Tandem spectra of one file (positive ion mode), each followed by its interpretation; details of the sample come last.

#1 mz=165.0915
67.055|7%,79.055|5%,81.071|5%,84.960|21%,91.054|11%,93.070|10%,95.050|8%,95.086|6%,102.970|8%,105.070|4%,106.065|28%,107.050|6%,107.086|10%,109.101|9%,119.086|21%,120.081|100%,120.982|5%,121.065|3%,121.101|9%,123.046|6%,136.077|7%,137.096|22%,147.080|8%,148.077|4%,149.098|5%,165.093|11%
Neutral losses: CO to 137.096, CH2O2 to 119.086. Fragments with one fitting formula: 120.081 C8H10N+, 119.086 C9H11+, 107.086 C8H11+, 106.065 C7H8N+, 91.054 C7H7+. Elutes at 3.1 min.

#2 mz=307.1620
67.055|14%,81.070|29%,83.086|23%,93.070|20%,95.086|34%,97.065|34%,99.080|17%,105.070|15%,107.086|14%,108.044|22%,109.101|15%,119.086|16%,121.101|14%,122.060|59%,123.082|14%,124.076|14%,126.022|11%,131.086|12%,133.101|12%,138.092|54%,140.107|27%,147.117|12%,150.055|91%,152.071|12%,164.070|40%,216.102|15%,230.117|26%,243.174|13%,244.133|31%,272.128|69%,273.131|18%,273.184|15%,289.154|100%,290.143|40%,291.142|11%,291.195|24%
Tentative formulas, best first: C14H24N2NaO4+ (87% of fragment height). Fragments with one fitting formula: 119.086 C9H11+, 95.086 C7H11+, 93.070 C7H9+, 83.086 C6H11+, 81.070 C6H9+. Elutes at 3.1 min.

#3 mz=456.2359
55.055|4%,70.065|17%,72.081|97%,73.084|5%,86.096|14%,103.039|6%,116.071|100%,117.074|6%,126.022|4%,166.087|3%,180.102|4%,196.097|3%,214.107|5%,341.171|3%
Fragments with one fitting formula: 116.071 C5H10NO2+, 103.039 C4H7O3+, 86.096 C5H12N+, 72.081 C4H10N+, 70.065 C4H8N+. Elutes at 3.1 min.

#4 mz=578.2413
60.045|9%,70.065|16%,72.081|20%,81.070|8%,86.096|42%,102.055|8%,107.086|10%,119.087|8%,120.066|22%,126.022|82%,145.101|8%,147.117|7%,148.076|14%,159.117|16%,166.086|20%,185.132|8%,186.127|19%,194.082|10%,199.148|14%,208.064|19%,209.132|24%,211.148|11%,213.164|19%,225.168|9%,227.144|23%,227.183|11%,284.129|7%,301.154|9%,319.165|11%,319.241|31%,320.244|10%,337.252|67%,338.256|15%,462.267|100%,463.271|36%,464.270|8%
[M+H-H2O]+ of C26H45NO10S2; a weak lead is 3-Sulfocholyltaurine, CC(CCC(=O)NCCS(=O)(=O)O)C1CCC2C3C(O)CC4CC(OS(=O)(=O)O)CCC4(C)C3CC(O)C12C or something close to it. Class: Steroids and steroid derivatives. Elutes at 3.1 min.
Structure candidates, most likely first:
- 3-Sulfocholyltaurine, CC(CCC(=O)NCCS(=O)(=O)O)C1CCC2C3C(O)CC4CC(OS(=O)(=O)O)CCC4(C)C3CC(O)C12C as [M+H-H2O]+ 20%
- CC(CCC(=O)NCCS(=O)(=O)O)C1CCC2C3C(OS(=O)(=O)O)CC4CC(O)CCC4(C)C3CC(O)C12C as [M+H-H2O]+ 7%
- CC(CCC(=O)NCCS(=O)(=O)O)C1CCC2C3C(O)C=C4CC(OS(=O)(=O)O)CCC4(C)C3CCC12C as [M+H]+ 6%
- something else 67%

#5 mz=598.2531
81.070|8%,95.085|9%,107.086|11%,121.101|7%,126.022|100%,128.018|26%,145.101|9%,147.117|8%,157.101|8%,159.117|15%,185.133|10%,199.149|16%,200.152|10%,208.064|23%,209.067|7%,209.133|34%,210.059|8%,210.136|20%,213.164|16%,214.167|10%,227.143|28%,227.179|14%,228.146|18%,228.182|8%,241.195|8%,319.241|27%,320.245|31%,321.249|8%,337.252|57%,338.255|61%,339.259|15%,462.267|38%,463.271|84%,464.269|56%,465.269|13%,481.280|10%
Fragments with one fitting formula: 159.117 C12H15+, 157.101 C12H13+, 145.101 C11H13+, 107.086 C8H11+, 95.085 C7H11+. Elutes at 3.0 min.

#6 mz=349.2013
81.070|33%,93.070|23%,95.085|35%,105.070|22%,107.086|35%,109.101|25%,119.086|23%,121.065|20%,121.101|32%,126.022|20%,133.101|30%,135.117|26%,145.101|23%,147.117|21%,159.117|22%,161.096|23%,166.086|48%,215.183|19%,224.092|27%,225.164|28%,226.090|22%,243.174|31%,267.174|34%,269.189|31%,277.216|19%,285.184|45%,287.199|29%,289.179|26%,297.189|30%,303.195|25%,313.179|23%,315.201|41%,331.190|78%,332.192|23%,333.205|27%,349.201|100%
C20H29O5+; most likely C20H28O5 as [M+H]+. No structure assigned. Elutes at 3.0 min.

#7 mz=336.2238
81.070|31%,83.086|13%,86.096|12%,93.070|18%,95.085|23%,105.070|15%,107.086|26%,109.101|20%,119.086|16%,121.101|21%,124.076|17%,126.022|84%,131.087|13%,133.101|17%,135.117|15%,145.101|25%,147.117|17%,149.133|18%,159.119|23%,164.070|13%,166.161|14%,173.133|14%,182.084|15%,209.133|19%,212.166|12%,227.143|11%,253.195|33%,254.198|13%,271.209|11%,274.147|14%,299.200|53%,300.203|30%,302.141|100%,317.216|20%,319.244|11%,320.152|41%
Neutral losses: 2 H2O to 300.203. Fragments with one fitting formula: 121.101 C9H13+, 109.101 C8H13+, 107.086 C8H11+, 95.085 C7H11+, 81.070 C6H9+. Elutes at 3.1 min.

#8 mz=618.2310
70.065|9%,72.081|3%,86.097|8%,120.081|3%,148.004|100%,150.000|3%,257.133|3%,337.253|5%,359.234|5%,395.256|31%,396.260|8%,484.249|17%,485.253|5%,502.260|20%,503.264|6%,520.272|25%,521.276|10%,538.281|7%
Ion formula probably C26H43NNaO10S2+. The selected precursor is its M+2 isotope peak. Elutes at 3.2 min.

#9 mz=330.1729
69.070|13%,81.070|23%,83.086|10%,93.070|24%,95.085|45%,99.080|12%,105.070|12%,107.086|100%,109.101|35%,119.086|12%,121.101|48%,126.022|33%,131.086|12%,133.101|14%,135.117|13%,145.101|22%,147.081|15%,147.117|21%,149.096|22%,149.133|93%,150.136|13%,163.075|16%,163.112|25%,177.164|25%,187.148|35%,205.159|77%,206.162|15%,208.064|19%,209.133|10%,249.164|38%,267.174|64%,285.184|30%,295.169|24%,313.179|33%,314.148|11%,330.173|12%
Ion formula probably C16H28NO4S+. A better scan would help confirm this. Elutes at 3.1 min.

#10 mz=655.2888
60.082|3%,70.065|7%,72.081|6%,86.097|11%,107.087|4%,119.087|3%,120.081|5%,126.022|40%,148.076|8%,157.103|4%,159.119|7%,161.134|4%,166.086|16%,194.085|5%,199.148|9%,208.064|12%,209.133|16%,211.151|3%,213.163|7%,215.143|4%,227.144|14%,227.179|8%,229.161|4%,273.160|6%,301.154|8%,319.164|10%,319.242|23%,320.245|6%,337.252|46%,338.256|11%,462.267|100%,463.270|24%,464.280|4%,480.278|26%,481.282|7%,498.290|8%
C28H51N2O11S2+; most likely C28H47NO11S2 as [M+NH4]+. No structure assigned. Elutes at 3.1 min.

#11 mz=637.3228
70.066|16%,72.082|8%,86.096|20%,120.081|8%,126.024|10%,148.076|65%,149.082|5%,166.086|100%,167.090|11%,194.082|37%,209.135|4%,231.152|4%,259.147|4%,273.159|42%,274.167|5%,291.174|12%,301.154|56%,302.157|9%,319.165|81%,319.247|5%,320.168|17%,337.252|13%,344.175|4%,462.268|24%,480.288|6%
Ion formula probably C34H45N4O8+. Elutes at 3.1 min.

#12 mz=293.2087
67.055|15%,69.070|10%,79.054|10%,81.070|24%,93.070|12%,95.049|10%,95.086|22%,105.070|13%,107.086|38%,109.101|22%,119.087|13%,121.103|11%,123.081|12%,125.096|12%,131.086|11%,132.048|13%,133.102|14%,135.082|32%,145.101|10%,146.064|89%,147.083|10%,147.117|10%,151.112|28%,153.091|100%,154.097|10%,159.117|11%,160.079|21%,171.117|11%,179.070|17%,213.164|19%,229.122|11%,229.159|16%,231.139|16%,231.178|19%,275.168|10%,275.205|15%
Ion formula probably C18H29O3+. A better scan would help confirm this. Elutes at 3.2 min.

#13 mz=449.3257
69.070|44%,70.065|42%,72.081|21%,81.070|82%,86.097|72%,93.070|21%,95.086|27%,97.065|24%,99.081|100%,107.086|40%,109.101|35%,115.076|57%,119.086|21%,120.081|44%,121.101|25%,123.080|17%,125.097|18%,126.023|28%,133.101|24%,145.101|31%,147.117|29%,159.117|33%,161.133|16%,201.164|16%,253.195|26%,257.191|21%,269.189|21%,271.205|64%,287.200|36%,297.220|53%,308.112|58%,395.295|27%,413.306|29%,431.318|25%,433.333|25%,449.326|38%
Neutral losses: H2O to 431.318, 2 H2O to 413.306, 3 H2O to 395.295. Fragments with one fitting formula: 120.081 C8H10N+, 86.097 C5H12N+, 81.070 C6H9+, 70.065 C4H8N+, 69.070 C5H9+. Elutes at 3.2 min.

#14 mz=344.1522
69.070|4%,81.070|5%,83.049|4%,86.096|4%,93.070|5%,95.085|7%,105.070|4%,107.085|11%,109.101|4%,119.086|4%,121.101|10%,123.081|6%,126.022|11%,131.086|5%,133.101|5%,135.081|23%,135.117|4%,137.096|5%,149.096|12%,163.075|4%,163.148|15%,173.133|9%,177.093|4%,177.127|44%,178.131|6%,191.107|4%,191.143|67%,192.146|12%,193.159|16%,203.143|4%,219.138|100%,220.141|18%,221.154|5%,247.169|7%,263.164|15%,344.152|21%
Main product ions: 219.138 C14H19O2+, 193.159 C13H21O+, 191.143 C13H19O+, 177.127 C12H17O+, 163.148 C12H19+, 135.081 C9H11O+. C16H26NO5S+; most likely C16H25NO5S as [M+H]+. No structure assigned. Elutes at 3.0 min.

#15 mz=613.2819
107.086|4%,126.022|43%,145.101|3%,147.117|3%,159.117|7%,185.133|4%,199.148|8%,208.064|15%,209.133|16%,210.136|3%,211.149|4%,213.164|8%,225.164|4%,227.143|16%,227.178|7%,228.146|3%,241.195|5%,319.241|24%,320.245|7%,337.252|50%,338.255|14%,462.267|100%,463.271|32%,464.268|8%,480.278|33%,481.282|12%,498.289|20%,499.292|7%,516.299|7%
[M+NH4]+ of C26H45NO10S2; a weak lead is 3-Sulfocholyltaurine, CC(CCC(=O)NCCS(=O)(=O)O)C1CCC2C3C(O)CC4CC(OS(=O)(=O)O)CCC4(C)C3CC(O)C12C or something close to it. Class: Steroids and steroid derivatives. Elutes at 3.1 min.
Structure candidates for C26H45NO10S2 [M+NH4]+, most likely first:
- 3-Sulfocholyltaurine, CC(CCC(=O)NCCS(=O)(=O)O)C1CCC2C3C(O)CC4CC(OS(=O)(=O)O)CCC4(C)C3CC(O)C12C 28%
- CC(CCC(=O)NCCS(=O)(=O)O)C1CCC2C3C(OS(=O)(=O)O)CC4CC(O)CCC4(C)C3CC(O)C12C 14%
- CC(CCC(=O)NCCS(=O)(=O)O)C1CCC2C3C(O)CC4CC(O)CCC4(C)C3CC(OS(=O)(=O)O)C12C (in silico) 3%
- something else 55%

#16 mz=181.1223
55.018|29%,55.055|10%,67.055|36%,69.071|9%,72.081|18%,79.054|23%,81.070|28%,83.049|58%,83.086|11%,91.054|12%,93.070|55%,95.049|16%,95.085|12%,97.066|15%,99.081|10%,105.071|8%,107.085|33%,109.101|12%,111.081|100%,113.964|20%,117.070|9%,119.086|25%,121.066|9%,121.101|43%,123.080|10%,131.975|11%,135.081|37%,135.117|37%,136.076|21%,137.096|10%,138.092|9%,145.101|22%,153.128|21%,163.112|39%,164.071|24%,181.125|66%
Neutral losses: H2O to 163.112, CH2O2 to 135.117, C2H6O to 135.081, C2H4O2 to 121.101. Fragments with one fitting formula: 135.117 C10H15+, 121.101 C9H13+, 107.085 C8H11+, 93.070 C7H9+, 67.055 C5H7+. Elutes at 3.1 min.

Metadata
Organism or sample type: Mus musculus
Mass spectrometer: Q-Exactive
Preparation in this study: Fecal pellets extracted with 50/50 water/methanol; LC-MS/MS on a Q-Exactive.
This injection: cage: 9; treatment: intermittent hypoxia (IHH); time: collection 2; dose: 4 weeks; medium: high-fat diet; material: feces; setting: In chamber; latitude and longitude as deposited: 32.84 N, 117.26 W; extract: 50/50 water/methanol; genotype: LDLR knockout
Project: Mouse Fecal Metabolites
Tags: Mouse, Fecal, Feces
